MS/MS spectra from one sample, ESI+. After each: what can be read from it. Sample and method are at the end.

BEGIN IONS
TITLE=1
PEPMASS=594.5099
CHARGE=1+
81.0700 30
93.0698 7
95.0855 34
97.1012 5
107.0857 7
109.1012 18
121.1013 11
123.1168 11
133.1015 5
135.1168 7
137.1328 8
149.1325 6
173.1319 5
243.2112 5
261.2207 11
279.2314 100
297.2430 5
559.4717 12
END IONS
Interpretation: Tentative composition C36H68NO5+. Elutes at 6.2 min.
Assigned peaks: 559.4717 C36H63O4+ (H2O + NH3 lost) | 297.2430 C18H33O3+ | 279.2314 C18H31O2+ | 261.2207 C18H29O+ | 243.2112 C18H27+ | 173.1319 C13H17+ | 149.1325 C11H17+ | 137.1328 C10H17+ | 135.1168 C10H15+ | 133.1015 C10H13+ | 123.1168 C9H15+ | 121.1013 C9H13+ | 109.1012 C8H13+ | 107.0857 C8H11+ | 97.1012 C7H13+ | 95.0855 C7H11+ | 93.0698 C7H9+ | 81.0700 C6H9+

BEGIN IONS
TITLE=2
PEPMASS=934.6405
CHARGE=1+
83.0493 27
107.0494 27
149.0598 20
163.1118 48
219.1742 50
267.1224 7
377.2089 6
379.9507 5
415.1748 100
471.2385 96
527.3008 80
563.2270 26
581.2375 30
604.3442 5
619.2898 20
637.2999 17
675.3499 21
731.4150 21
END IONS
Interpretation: [M+NH4]+ of C56H84O10, probably CC(C)(C)c1cc(CCC(=O)OCC(CO)(COC(=O)CCc2cc(C(C)(C)C)c(O)c(C(C)(C)C)c2)COC(=O)CCc2cc(C(C)(C)C)c(O)c(C(C)(C)C)c2)cc(C(C)(C)C)c1O. Elutes at 6.0 min.
Assigned peaks: 637.2999 C36H45O10+ | 581.2375 C32H37O10+ | 527.3008 C31H43O7+ | 471.2385 C27H35O7+ | 415.1748 C23H27O7+ | 267.1224 C14H19O5+ | 219.1742 C15H23O+ (*Cc1cc(C(C)(C)C)c(O)c(C(C)(C)C)c1) | 163.1118 C11H15O+ | 149.0598 C9H9O2+ | 107.0494 C7H7O+ hydroxybenzyl | 83.0493 C5H7O+
Structure candidates for C56H84O10 [M+NH4]+, most likely first: CC(C)(C)c1cc(CCC(=O)OCC(CO)(COC(=O)CCc2cc(C(C)(C)C)c(O)c(C(C)(C)C)c2)COC(=O)CCc2cc(C(C)(C)C)c(O)c(C(C)(C)C)c2)cc(C(C)(C)C)c1O 74% | none of these 26%

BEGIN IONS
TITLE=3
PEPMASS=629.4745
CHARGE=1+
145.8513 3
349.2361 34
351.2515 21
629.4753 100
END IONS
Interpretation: Tentative composition C37H66NaO6+. This ion alone may not settle the call. Elutes at 6.1 min.

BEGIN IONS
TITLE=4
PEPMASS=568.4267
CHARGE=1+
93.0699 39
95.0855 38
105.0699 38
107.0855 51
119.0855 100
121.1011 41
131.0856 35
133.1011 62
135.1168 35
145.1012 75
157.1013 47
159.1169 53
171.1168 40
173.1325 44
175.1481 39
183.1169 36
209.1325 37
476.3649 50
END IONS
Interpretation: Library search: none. Ranked ion formulas (unconfirmed): C38H54N3O+ (score 0.09, explains 100%). By mass alone: 173.1325 C13H17+, 171.1168 C13H15+, 159.1169 C12H15+, 157.1013 C12H13+, 145.1012 C11H13+, 135.1168 C10H15+, 133.1011 C10H13+, 131.0856 C10H11+, 121.1011 C9H13+, 119.0855 C9H11+, 107.0855 C8H11+, 105.0699 C8H9+, 95.0855 C7H11+, 93.0699 C7H9+. Elutes at 6.0 min.

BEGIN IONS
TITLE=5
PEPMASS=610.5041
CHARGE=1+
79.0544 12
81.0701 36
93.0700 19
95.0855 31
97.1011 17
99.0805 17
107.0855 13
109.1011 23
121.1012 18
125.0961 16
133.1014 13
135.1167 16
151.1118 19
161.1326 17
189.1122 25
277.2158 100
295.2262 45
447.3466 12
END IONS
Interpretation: C36H68NO6+; most likely C36H64O6 as [M+NH4]+. No structure assigned. Elutes at 5.9 min.
Assigned peaks: 295.2262 C18H31O3+ | 277.2158 C18H29O2+ | 189.1122 C9H17O4+ | 161.1326 C12H17+ | 151.1118 C10H15O+ | 135.1167 C10H15+ | 133.1014 C10H13+ | 125.0961 C8H13O+ | 121.1012 C9H13+ | 109.1011 C8H13+ | 107.0855 C8H11+ | 99.0805 C6H11O+ | 97.1011 C7H13+ | 95.0855 C7H11+ | 93.0700 C7H9+ | 81.0701 C6H9+ | 79.0544 C6H7+

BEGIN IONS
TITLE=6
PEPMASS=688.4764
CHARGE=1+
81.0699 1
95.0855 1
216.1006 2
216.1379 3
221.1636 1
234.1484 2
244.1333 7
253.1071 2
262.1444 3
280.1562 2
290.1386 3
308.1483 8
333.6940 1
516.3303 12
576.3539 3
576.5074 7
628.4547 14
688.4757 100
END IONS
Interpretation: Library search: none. No formula scored well. Mass differences fit C2H4O2 to 628.4547. By mass alone: 95.0855 C7H11+, 81.0699 C6H9+. Elutes at 6.1 min.

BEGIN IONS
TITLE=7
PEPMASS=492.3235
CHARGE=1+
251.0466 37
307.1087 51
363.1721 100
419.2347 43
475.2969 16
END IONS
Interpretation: [M+NH4]+ of C28H43O4P; best candidate, uncertain: bis(2,4-ditert-butylphenyl) hydrogen phosphate, CC(C)(C)c1ccc(OP(=O)(O)Oc2ccc(C(C)(C)C)cc2C(C)(C)C)c(C(C)(C)C)c1. Elutes at 5.8 min.
Assigned peaks: 475.2969 C28H44O4P+ (NH3 lost) | 419.2347 C24H36O4P+ (C4H11N lost) | 363.1721 C20H28O4P+ | 307.1087 C16H20O4P+ | 251.0466 C12H12O4P+
Structure candidates for C28H43O4P [M+NH4]+, most likely first: bis(2,4-ditert-butylphenyl) hydrogen phosphate, CC(C)(C)c1ccc(OP(=O)(O)Oc2ccc(C(C)(C)C)cc2C(C)(C)C)c(C(C)(C)C)c1 64% | bis(2,6-ditert-butylphenyl) hydrogen phosphate, CC(C)(C)c1cccc(C(C)(C)C)c1OP(=O)(O)Oc1c(C(C)(C)C)cccc1C(C)(C)C 4% | bis(3,5-ditert-butylphenyl) hydrogen phosphate, CC(C)(C)c1cc(OP(=O)(O)Oc2cc(C(C)(C)C)cc(C(C)(C)C)c2)cc(C(C)(C)C)c1 3% | none of these 29%

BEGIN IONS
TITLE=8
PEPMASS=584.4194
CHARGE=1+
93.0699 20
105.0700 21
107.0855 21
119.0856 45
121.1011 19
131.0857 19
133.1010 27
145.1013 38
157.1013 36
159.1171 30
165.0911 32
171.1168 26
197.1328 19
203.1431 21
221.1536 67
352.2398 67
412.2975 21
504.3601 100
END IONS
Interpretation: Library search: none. No formula scored well. By mass alone: 171.1168 C13H15+, 159.1171 C12H15+, 157.1013 C12H13+, 145.1013 C11H13+, 133.1010 C10H13+, 131.0857 C10H11+, 121.1011 C9H13+, 119.0856 C9H11+, 107.0855 C8H11+, 105.0700 C8H9+, 93.0699 C7H9+. Elutes at 5.9 min.

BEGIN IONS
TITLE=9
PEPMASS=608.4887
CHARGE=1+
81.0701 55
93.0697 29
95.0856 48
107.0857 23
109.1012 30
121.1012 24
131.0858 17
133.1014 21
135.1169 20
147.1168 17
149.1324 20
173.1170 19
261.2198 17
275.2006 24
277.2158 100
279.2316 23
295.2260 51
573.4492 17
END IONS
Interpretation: Tentative composition C36H66NO6+. Elutes at 5.8 min.
Assigned peaks: 573.4492 C36H61O5+ (H2O + NH3 lost) | 295.2260 C18H31O3+ | 279.2316 C18H31O2+ | 277.2158 C18H29O2+ | 275.2006 C18H27O2+ | 173.1170 C9H17O3+ | 149.1324 C11H17+ | 147.1168 C11H15+ | 135.1169 C10H15+ | 133.1014 C10H13+ | 131.0858 C10H11+ | 121.1012 C9H13+ | 109.1012 C8H13+ | 107.0857 C8H11+ | 95.0856 C7H11+ | 93.0697 C7H9+ | 81.0701 C6H9+

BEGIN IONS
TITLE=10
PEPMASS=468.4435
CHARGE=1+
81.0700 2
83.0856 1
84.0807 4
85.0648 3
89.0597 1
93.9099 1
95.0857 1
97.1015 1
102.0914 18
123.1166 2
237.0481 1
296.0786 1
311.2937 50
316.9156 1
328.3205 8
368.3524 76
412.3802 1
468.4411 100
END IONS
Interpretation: Likely CCCCCCCCCCCCCCCCCC(=O)OCCN1C(C)(C)CC(O)CC1(C)C or a close isomer (C29H57NO3, [M+H]+). Elutes at 5.8 min.
Assigned peaks: 468.4411 C29H58NO3+ (precursor) | 368.3524 C23H46NO2+ | 328.3205 C20H42NO2+ | 311.2937 C20H39O2+ | 102.0914 C5H12NO+ | 85.0648 C5H9O+ | 84.0807 C5H10N+
Structure candidates for C29H57NO3 [M+H]+, most likely first: CCCCCCCCCCCCCCCCCC(=O)OCCN1C(C)(C)CC(O)CC1(C)C 71% | none of these 29%

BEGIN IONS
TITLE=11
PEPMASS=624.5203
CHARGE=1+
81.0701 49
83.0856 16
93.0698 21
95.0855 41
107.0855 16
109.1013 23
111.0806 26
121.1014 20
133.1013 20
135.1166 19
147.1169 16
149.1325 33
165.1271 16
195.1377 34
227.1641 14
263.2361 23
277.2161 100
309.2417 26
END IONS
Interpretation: C37H70NO6+; most likely C37H66O6 as [M+NH4]+. No structure assigned. Elutes at 6.2 min.
Assigned peaks: 309.2417 C19H33O3+ | 277.2161 C18H29O2+ | 263.2361 C18H31O+ | 227.1641 C13H23O3+ | 195.1377 C12H19O2+ | 165.1271 C11H17O+ | 149.1325 C11H17+ | 147.1169 C11H15+ | 135.1166 C10H15+ | 133.1013 C10H13+ | 121.1014 C9H13+ | 111.0806 C7H11O+ | 109.1013 C8H13+ | 107.0855 C8H11+ | 95.0855 C7H11+ | 93.0698 C7H9+ | 83.0856 C6H11+ | 81.0701 C6H9+

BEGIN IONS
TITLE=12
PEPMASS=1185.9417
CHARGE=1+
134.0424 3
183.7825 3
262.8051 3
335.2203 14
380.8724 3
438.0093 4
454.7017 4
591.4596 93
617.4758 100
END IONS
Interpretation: Tentative composition C72H129O12+. This ion alone may not settle the call. Much of the strong signal is not assigned to this ion. Elutes at 6.1 min.

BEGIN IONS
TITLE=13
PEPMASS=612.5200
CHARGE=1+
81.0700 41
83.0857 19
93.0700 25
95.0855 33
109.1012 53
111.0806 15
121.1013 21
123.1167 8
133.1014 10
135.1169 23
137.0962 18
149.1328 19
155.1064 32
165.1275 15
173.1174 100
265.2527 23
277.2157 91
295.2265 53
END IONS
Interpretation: Tentative composition C36H70NO6+. Elutes at 6.2 min.
Assigned peaks: 295.2265 C18H31O3+ | 277.2157 C18H29O2+ | 265.2527 C18H33O+ | 173.1174 C9H17O3+ | 165.1275 C11H17O+ | 155.1064 C9H15O2+ | 149.1328 C11H17+ | 137.0962 C9H13O+ | 135.1169 C10H15+ | 133.1014 C10H13+ | 123.1167 C9H15+ | 121.1013 C9H13+ | 111.0806 C7H11O+ | 109.1012 C8H13+ | 95.0855 C7H11+ | 93.0700 C7H9+ | 83.0857 C6H11+ | 81.0700 C6H9+

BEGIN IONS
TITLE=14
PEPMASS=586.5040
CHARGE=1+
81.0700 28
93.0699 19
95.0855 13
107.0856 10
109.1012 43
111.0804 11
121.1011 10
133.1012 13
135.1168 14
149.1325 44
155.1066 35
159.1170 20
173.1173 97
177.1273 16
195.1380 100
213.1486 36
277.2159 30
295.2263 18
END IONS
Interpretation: C34H68NO6+; most likely C34H64O6 as [M+NH4]+. No structure assigned. A better scan would help confirm this. Elutes at 6.2 min.
Assigned peaks: 295.2263 C18H31O3+ | 277.2159 C18H29O2+ | 213.1486 C12H21O3+ | 195.1380 C12H19O2+ | 177.1273 C12H17O+ | 173.1173 C9H17O3+ | 159.1170 C12H15+ | 155.1066 C9H15O2+ | 149.1325 C11H17+ | 135.1168 C10H15+ | 133.1012 C10H13+ | 121.1011 C9H13+ | 111.0804 C7H11O+ | 109.1012 C8H13+ | 107.0856 C8H11+ | 95.0855 C7H11+ | 93.0699 C7H9+ | 81.0700 C6H9+

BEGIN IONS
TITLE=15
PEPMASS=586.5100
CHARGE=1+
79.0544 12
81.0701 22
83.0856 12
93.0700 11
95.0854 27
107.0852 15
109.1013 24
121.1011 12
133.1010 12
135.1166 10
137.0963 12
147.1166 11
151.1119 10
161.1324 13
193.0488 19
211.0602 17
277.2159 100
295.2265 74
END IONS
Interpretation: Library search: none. No formula scored well. By mass alone: 161.1324 C12H17+, 151.1119 C10H15O+, 147.1166 C11H15+, 137.0963 C9H13O+, 135.1166 C10H15+, 133.1010 C10H13+, 121.1011 C9H13+, 109.1013 C8H13+, 107.0852 C8H11+, 95.0854 C7H11+, 93.0700 C7H9+, 83.0856 C6H11+, 81.0701 C6H9+, 79.0544 C6H7+. Elutes at 6.0 min.

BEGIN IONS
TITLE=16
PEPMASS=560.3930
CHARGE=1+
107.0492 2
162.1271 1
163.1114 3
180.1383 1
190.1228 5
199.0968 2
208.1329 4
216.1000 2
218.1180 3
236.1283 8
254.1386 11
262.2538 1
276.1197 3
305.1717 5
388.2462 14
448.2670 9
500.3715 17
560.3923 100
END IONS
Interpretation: Tentative composition C31H55NNaO6+. This ion alone may not settle the call. Elutes at 5.9 min.
Assigned peaks: 560.3923 C31H55NNaO6+ (precursor) | 500.3715 C29H51NNaO4+ (C2H4O2 lost) | 448.2670 C23H39NNaO6+ | 388.2462 C21H35NNaO4+ | 305.1717 C16H26NaO4+ | 276.1197 C13H19NNaO4+ | 262.2538 C18H32N+ | 254.1386 C13H20NO4+ | 236.1283 C13H18NO3+ | 218.1180 C13H16NO2+ | 216.1000 C11H15NNaO2+ | 208.1329 C12H18NO2+ | 199.0968 C10H15O4+ | 190.1228 C12H16NO+ | 180.1383 C11H18NO+ | 163.1114 C11H15O+ | 162.1271 C11H16N+ | 107.0492 C7H7O+

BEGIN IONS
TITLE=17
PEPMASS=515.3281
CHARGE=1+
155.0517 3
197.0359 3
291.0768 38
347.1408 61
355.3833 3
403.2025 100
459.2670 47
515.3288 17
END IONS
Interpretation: C31H48O4P+; most likely C31H47O4P as [M+H]+. No structure assigned. Elutes at 5.9 min.
Assigned peaks: 515.3288 C31H48O4P+ (precursor) | 459.2670 C27H40O4P+ (C4H8 lost) | 403.2025 C23H32O4P+ | 347.1408 C19H24O4P+ | 291.0768 C15H16O4P+

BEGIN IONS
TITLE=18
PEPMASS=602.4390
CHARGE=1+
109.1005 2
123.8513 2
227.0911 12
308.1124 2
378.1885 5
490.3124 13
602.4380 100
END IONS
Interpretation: Tentative composition C34H61NNaO6+. Elutes at 6.1 min.
Assigned peaks: 602.4380 C34H61NNaO6+ (precursor) | 490.3124 C26H45NNaO6+ | 378.1885 C18H29NNaO6+ | 227.0911 C11H15O5+ | 109.1005 C8H13+
Structure candidates for C34H61NO6 [M+Na]+, most likely first: N-(2,3-dihydroxypropyl)-3,4,5-trioctoxybenzamide, CCCCCCCCOc1cc(C(=O)NCC(O)CO)cc(OCCCCCCCC)c1OCCCCCCCC 13% | none of these 87%

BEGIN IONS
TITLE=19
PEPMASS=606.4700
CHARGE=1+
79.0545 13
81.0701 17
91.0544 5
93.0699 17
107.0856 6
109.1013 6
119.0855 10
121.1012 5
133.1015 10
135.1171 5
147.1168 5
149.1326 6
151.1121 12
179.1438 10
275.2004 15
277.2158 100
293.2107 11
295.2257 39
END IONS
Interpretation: C36H64NO6+; most likely C36H60O6 as [M+NH4]+. No structure assigned. Elutes at 5.9 min.
Assigned peaks: 295.2257 C18H31O3+ | 293.2107 C18H29O3+ | 277.2158 C18H29O2+ | 275.2004 C18H27O2+ | 179.1438 C12H19O+ | 151.1121 C10H15O+ | 149.1326 C11H17+ | 147.1168 C11H15+ | 135.1171 C10H15+ | 133.1015 C10H13+ | 121.1012 C9H13+ | 119.0855 C9H11+ | 109.1013 C8H13+ | 107.0856 C8H11+ | 93.0699 C7H9+ | 91.0544 C7H7+ | 81.0701 C6H9+ | 79.0545 C6H7+

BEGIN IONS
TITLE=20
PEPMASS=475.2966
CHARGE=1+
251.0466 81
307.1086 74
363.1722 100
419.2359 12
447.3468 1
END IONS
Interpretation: [M+H]+ of C28H43O4P; best candidate, uncertain: bis(2,4-ditert-butylphenyl) hydrogen phosphate, CC(C)(C)c1ccc(OP(=O)(O)Oc2ccc(C(C)(C)C)cc2C(C)(C)C)c(C(C)(C)C)c1. Class: Organic phosphoric acids and derivatives. Elutes at 5.8 min.
Assigned peaks: 419.2359 C24H36O4P+ (C4H8 lost) | 363.1722 C20H28O4P+ | 307.1086 C16H20O4P+ | 251.0466 C12H12O4P+
Structure candidates for C28H43O4P [M+H]+, most likely first: bis(2,4-ditert-butylphenyl) hydrogen phosphate, CC(C)(C)c1ccc(OP(=O)(O)Oc2ccc(C(C)(C)C)cc2C(C)(C)C)c(C(C)(C)C)c1 59% | none of these 41%

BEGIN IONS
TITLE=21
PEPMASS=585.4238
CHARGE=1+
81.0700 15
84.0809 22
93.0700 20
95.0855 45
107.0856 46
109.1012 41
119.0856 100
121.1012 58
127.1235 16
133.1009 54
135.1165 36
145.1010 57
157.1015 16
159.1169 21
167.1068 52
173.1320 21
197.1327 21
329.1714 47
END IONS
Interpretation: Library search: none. No formula scored well. By mass alone: 173.1320 C13H17+, 159.1169 C12H15+, 157.1015 C12H13+, 145.1010 C11H13+, 135.1165 C10H15+, 133.1009 C10H13+, 127.1235 C7H15N2+, 121.1012 C9H13+, 119.0856 C9H11+, 109.1012 C8H13+, 107.0856 C8H11+, 95.0855 C7H11+, 93.0700 C7H9+, 84.0809 C5H10N+, 81.0700 C6H9+. Often a marker: 84.0809 (lysine or pipecolate immonium); isomers are possible. Elutes at 6.0 min.

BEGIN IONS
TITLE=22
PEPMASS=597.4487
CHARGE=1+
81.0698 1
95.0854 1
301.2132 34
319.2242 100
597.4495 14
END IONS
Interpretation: Tentative composition C36H62NaO5+. A better scan would help confirm this. Elutes at 6.0 min.
Assigned peaks: 597.4495 C36H62NaO5+ (precursor) | 319.2242 C18H32NaO3+ | 301.2132 C18H30NaO2+

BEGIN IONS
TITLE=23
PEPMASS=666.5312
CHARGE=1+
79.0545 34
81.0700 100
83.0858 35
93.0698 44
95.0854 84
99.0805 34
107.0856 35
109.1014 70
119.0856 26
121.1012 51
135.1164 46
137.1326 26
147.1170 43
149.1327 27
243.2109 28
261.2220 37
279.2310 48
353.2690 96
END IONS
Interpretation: Tentative composition C39H72NO7+. Elutes at 6.1 min.
Assigned peaks: 353.2690 C21H37O4+ | 279.2310 C18H31O2+ | 261.2220 C18H29O+ | 243.2109 C18H27+ | 149.1327 C11H17+ | 147.1170 C11H15+ | 137.1326 C10H17+ | 135.1164 C10H15+ | 121.1012 C9H13+ | 119.0856 C9H11+ | 109.1014 C8H13+ | 107.0856 C8H11+ | 99.0805 C6H11O+ | 95.0854 C7H11+ | 93.0698 C7H9+ | 83.0858 C6H11+ | 81.0700 C6H9+ | 79.0545 C6H7+

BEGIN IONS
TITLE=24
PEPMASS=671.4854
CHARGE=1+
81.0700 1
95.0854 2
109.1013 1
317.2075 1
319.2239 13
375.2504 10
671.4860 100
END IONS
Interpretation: Tentative composition C39H68NaO7+. Elutes at 6.1 min.
Assigned peaks: 671.4860 C39H68NaO7+ (precursor) | 375.2504 C21H36NaO4+ | 319.2239 C18H32NaO3+ | 317.2075 C18H30NaO3+ | 109.1013 C8H13+ | 95.0854 C7H11+ | 81.0700 C6H9+

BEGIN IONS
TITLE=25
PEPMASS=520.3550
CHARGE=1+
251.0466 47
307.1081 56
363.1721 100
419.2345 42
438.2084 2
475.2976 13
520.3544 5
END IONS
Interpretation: [M+NH4]+ of C30H47O4P; best candidate, uncertain: bis(2,4-ditert-butylphenyl) ethyl phosphate, CCOP(=O)(Oc1ccc(C(C)(C)C)cc1C(C)(C)C)Oc1ccc(C(C)(C)C)cc1C(C)(C)C. Elutes at 5.8 min.
Assigned peaks: 520.3544 C30H51NO4P+ (precursor) | 475.2976 C28H44O4P+ (C2H7N lost) | 419.2345 C24H36O4P+ | 363.1721 C20H28O4P+ | 307.1081 C16H20O4P+ | 251.0466 C12H12O4P+
Structure candidates for C30H47O4P [M+NH4]+, most likely first: bis(2,4-ditert-butylphenyl) ethyl phosphate, CCOP(=O)(Oc1ccc(C(C)(C)C)cc1C(C)(C)C)Oc1ccc(C(C)(C)C)cc1C(C)(C)C 65% | none of these 35%

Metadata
Source: Zea mays, Bacillus subtilis
MS platform: Q-Exactive
Preparation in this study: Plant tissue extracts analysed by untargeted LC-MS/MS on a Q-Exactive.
Material: seed
Time: time point T3
Dataset: Corn Time Laps II
